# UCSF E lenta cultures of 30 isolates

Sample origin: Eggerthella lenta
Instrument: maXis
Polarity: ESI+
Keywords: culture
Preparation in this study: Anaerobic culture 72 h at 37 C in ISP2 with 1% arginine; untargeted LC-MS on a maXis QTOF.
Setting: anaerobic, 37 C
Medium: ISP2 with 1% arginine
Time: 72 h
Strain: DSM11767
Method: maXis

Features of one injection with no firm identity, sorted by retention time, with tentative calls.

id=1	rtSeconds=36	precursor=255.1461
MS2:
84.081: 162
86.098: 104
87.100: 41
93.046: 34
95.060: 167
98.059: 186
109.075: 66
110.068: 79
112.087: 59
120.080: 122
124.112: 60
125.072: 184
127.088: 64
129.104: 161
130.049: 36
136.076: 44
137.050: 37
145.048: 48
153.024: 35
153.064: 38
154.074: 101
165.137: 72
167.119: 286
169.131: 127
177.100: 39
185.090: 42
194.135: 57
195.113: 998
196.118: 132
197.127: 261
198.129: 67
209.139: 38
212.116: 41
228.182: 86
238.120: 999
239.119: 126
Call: Tentative composition C11H19N4O3+. Confidence 0.58.
Fragment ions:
84.081: C5H10N+
95.060: C5H7N2+
98.059: C5H8NO+
112.087: C5H10N3+
120.080: C8H10N+
124.112: C8H14N+
125.072: C6H9N2O+
136.076: C8H10NO+
154.074: C7H10N2O2+•
167.119: C9H15N2O+ loss of C2H4N2O2
195.113: C10H15N2O2+ loss of CH4N2O
238.120: C11H16N3O3+ loss of NH3

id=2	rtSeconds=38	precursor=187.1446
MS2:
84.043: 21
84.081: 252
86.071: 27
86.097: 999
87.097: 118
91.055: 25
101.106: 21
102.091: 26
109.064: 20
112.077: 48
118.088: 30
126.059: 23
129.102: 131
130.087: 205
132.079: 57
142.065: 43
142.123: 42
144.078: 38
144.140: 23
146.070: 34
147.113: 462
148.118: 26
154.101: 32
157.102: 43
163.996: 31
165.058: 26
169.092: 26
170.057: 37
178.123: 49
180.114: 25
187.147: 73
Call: C9H19N2O2+; most likely C9H18N2O2 as [M+H]+. No structure assigned. Confidence 0.76.
Fragment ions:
84.081: C5H10N+
86.097: C5H12N+
129.102: C6H13N2O+ loss of C3H6O
130.087: C6H12NO2+ loss of C3H7N
142.123: C8H16NO+ loss of CH3NO
147.113: C6H15N2O2+ loss of C3H4

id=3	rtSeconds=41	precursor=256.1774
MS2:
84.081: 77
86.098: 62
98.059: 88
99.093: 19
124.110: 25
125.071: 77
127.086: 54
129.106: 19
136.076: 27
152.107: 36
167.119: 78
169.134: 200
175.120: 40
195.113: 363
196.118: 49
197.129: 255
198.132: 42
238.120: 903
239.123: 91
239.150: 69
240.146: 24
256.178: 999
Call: C11H22N5O2+; most likely C11H21N5O2 as [M+H]+. No structure assigned.

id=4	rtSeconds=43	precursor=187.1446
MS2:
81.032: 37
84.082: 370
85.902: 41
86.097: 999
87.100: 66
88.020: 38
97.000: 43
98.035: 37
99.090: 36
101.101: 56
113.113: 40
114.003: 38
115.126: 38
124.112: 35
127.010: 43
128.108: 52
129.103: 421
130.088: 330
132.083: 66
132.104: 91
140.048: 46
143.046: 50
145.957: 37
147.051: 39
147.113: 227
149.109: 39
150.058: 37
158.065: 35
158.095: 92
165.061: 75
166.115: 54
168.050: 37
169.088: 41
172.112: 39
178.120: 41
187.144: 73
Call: C9H19N2O2+; most likely C9H18N2O2 as [M+H]+. No structure assigned. A better scan would help confirm this. Confidence 0.76.
Fragment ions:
84.082: C5H10N+
86.097: C5H12N+
129.103: C6H13N2O+ loss of C3H6O
147.113: C6H15N2O2+ loss of C3H4
187.144: precursor

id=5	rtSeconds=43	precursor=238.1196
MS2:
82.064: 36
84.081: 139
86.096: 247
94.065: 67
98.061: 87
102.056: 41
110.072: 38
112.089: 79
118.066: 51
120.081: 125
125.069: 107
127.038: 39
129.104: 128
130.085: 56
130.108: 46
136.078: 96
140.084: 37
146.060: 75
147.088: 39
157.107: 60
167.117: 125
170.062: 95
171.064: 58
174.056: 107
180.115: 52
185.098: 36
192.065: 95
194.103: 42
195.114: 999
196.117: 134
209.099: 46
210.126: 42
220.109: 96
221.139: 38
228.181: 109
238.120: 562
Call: Tentative composition C11H16N3O3+. Confidence 0.51.
Fragment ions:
84.081: C5H10N+
86.096: C5H12N+
94.065: C6H8N+
98.061: C5H8NO+
102.056: C4H8NO2+
120.081: C8H10N+
146.060: C9H8NO+ loss of C2H8N2O2
174.056: C10H8NO2+ loss of CH8N2O
192.065: C10H10NO3+ loss of CH6N2
195.114: C10H15N2O2+ loss of HNCO
220.109: C11H14N3O2+ loss of H2O
238.120: precursor

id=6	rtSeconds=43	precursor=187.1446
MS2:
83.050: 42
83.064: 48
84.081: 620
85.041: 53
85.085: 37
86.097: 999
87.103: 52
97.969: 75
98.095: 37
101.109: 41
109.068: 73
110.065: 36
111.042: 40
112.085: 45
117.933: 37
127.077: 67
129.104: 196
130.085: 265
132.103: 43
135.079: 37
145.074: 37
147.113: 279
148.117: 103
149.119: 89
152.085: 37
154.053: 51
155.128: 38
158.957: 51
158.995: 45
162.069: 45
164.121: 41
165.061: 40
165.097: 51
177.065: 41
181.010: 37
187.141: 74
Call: The ion is C9H19N2O2+. A better scan would help confirm this. Confidence 0.95.
Fragment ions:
83.050: C5H7O+
84.081: C5H10N+
86.097: C5H12N+
147.113: C6H15N2O2+ loss of C3H4

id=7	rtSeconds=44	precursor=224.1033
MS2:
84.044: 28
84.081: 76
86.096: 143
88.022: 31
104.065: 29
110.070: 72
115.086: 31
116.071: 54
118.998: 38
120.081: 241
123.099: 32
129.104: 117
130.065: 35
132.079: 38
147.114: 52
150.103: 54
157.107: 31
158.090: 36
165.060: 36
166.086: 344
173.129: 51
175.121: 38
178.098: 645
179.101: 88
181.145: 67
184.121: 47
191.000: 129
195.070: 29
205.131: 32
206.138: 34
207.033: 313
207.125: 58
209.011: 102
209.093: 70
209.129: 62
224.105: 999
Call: Neutral losses: CH2O2 to 178.098. Low-mass fragments fit 130.065 C9H8N+, 120.081 C8H10N+, 116.071 C5H10NO2+, 86.096 C5H12N+, 84.081 C5H10N+. Formula: undetermined. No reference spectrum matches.

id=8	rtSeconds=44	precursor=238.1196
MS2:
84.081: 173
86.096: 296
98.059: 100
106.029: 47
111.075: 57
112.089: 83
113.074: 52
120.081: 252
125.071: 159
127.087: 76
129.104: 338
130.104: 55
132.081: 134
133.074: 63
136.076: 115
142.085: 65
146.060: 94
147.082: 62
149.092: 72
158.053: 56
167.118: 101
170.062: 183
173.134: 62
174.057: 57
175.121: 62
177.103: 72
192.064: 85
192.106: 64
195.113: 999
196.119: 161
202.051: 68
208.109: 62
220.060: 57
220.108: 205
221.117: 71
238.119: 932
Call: Tentative composition C11H16N3O3+. A better scan would help confirm this. Confidence 0.77.
Fragment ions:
84.081: C5H10N+
86.096: C5H12N+
98.059: C5H8NO+
106.029: C6H4NO+
120.081: C8H10N+
125.071: C6H9N2O+
127.087: C6H11N2O+
132.081: C9H10N+
136.076: C8H10NO+
146.060: C9H8NO+ loss of C2H8N2O2
149.092: C5H13N2O3+ loss of C6H3N
167.118: C9H15N2O+ loss of C2HNO2
177.103: C10H13N2O+ loss of CH3NO2
195.113: C10H15N2O2+ loss of HNCO
208.109: C10H14N3O2+ loss of CH2O
220.108: C11H14N3O2+ loss of H2O
238.119: precursor

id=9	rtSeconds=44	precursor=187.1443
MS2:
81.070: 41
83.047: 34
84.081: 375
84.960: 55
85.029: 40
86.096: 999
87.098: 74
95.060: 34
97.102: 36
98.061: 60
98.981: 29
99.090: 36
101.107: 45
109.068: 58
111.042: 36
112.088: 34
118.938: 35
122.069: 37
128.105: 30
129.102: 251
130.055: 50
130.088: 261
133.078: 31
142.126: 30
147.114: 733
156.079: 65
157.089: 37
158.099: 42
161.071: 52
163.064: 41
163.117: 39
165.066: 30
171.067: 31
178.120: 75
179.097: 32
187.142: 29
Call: C9H19N2O2+; most likely C9H18N2O2 as [M+H]+. No structure assigned. Confidence 0.75.
Fragment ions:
81.070: C6H9+
84.081: C5H10N+
86.096: C5H12N+
98.061: C5H8NO+ loss of C4H11NO
101.107: C5H13N2+ loss of C4H6O2
129.102: C6H13N2O+ loss of C3H6O
147.114: C6H15N2O2+ loss of C3H4

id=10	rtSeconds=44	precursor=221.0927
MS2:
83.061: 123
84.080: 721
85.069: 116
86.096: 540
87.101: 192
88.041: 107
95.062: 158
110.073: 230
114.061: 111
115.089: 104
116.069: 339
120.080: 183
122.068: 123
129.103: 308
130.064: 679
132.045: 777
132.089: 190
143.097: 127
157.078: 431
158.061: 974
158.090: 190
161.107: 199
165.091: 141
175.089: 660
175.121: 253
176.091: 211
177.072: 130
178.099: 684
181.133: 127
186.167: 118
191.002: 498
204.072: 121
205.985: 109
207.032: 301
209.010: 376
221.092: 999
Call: The ion is C11H13N2O3+. A better scan would help confirm this.

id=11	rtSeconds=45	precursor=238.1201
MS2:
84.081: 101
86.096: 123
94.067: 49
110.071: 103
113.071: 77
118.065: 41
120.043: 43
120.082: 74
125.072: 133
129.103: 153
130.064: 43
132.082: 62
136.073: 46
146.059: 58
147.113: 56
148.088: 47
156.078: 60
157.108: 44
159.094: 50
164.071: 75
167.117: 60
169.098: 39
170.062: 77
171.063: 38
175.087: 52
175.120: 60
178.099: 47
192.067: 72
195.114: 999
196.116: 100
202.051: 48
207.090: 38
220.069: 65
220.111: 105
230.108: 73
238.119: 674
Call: Tentative composition C11H16N3O3+. A better scan would help confirm this. Confidence 0.75.
Fragment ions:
84.081: C5H10N+
86.096: C5H12N+
110.071: C5H8N3+
113.071: C5H9N2O+
118.065: C8H8N+
129.103: C6H13N2O+
130.064: C9H8N+
148.088: C8H10N3+ loss of C3H6O3
164.071: C9H10NO2+ loss of C2H6N2O
167.117: C9H15N2O+ loss of C2HNO2
175.087: C10H11N2O+ loss of CH5NO2
195.114: C10H15N2O2+ loss of HNCO
238.119: precursor

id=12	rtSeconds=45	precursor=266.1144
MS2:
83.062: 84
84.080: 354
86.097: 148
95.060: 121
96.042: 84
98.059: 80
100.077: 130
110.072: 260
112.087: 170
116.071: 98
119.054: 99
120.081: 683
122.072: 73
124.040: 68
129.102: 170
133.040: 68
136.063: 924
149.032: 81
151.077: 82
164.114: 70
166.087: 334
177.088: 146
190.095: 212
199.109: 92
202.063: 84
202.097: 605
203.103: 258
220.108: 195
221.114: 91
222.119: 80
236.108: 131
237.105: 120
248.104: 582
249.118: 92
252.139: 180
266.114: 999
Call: C12H16N3O4+; most likely C12H15N3O4 as [M+H]+. No structure assigned. A better scan would help confirm this. Confidence 0.83.
Fragment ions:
86.097: C5H12N+
95.060: C5H7N2+
98.059: C5H8NO+
110.072: C5H8N3+
112.087: C5H10N3+
116.071: C5H10NO2+
120.081: C8H10N+
122.072: C6H8N3+
124.040: C6H6NO2+
129.102: C6H13N2O+
133.040: C7H5N2O+
136.063: C7H8N2O+•
166.087: C9H12NO2+
177.088: C6H13N2O4+ loss of C6H3N
199.109: C9H15N2O3+ loss of C3HNO
202.097: C11H12N3O+ loss of CH2O2 + H2O
220.108: C11H14N3O2+ loss of CH2O2
248.104: C12H14N3O3+ loss of H2O
266.114: precursor

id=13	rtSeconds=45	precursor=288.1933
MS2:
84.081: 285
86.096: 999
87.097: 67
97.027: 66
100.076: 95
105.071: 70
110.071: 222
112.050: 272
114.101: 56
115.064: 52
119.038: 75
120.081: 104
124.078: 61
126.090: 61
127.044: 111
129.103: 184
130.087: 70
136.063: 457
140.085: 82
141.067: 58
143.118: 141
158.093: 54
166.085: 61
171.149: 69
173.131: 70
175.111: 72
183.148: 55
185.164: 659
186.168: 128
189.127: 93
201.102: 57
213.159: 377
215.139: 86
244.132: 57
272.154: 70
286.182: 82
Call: C13H26N3O4+; most likely C13H25N3O4 as [M+H]+. No structure assigned. Confidence 0.70.
Fragment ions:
84.081: C5H10N+
86.096: C5H12N+
100.076: C5H10NO+
105.071: C8H9+
110.071: C5H8N3+
112.050: C4H6N3O+
120.081: C8H10N+
129.103: C6H13N2O+
130.087: C6H12NO2+
136.063: C7H8N2O+•
143.118: C7H15N2O+
158.093: C6H12N3O2+
171.149: C9H19N2O+
175.111: C12H15O+
185.164: C10H21N2O+
215.139: C10H19N2O3+ loss of C3H7NO

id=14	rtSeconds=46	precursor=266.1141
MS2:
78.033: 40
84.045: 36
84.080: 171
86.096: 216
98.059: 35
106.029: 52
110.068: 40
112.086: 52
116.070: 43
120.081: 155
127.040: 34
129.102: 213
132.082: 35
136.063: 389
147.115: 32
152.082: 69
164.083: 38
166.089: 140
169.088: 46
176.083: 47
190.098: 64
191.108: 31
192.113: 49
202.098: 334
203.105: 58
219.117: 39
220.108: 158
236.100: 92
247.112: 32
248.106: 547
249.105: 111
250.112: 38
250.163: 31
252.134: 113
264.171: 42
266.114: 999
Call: C12H16N3O4+; most likely C12H15N3O4 as [M+H]+. No structure assigned. Confidence 0.82.
Fragment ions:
78.033: C5H4N+
84.045: C4H6NO+
84.080: C5H10N+
86.096: C5H12N+
106.029: C6H4NO+
112.086: C5H10N3+
116.070: C5H10NO2+
120.081: C8H10N+
127.040: C6H7O3+
129.102: C6H13N2O+
136.063: C7H8N2O+•
152.082: C7H10N3O+
164.083: C8H10N3O+
176.083: C9H10N3O+ loss of C3H6O3
190.098: C10H12N3O+ loss of C2H4O3
192.113: C10H14N3O+ loss of C2H2O3
202.098: C11H12N3O+ loss of CH2O2 + H2O
203.105: C11H13N3O+•
220.108: C11H14N3O2+ loss of CH2O2
266.114: precursor

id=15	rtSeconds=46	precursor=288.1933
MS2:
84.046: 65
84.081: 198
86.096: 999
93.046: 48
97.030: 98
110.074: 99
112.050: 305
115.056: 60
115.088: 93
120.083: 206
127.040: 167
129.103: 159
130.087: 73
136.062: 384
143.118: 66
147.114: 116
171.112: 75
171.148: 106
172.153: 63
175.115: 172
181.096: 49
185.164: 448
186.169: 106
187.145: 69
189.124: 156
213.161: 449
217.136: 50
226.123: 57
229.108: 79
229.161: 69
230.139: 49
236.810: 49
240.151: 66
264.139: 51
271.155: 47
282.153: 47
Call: C13H26N3O4+; most likely C13H25N3O4 as [M+H]+. No structure assigned. Confidence 0.70.
Fragment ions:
84.081: C5H10N+
86.096: C5H12N+
112.050: C4H6N3O+
129.103: C6H13N2O+
130.087: C6H12NO2+
143.118: C7H15N2O+
147.114: C6H15N2O2+
185.164: C10H21N2O+
187.145: C9H19N2O2+
189.124: C8H17N2O3+ loss of C5H9NO
213.161: C11H21N2O2+ loss of C2H5NO2
230.139: C11H20NO4+ loss of C2H6N2

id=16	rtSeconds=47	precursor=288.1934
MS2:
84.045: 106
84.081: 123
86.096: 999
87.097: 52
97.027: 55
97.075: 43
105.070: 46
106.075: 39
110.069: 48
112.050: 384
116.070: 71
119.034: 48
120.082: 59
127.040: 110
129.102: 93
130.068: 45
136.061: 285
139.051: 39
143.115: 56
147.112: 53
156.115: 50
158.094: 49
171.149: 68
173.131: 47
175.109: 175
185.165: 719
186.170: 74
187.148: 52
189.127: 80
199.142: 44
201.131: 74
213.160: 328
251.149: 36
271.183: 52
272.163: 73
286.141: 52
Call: C13H26N3O4+; most likely C13H25N3O4 as [M+H]+. No structure assigned. Confidence 0.71.
Fragment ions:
84.045: C4H6NO+
84.081: C5H10N+
86.096: C5H12N+
97.075: C5H9N2+
105.070: C8H9+
112.050: C4H6N3O+
116.070: C5H10NO2+
119.034: C4H7O4+
120.082: C8H10N+
127.040: C6H7O3+
129.102: C6H13N2O+
136.061: C4H10NO4+
171.149: C9H19N2O+
175.109: C7H15N2O3+
185.165: C10H21N2O+
213.160: C11H21N2O2+ loss of C2H5NO2
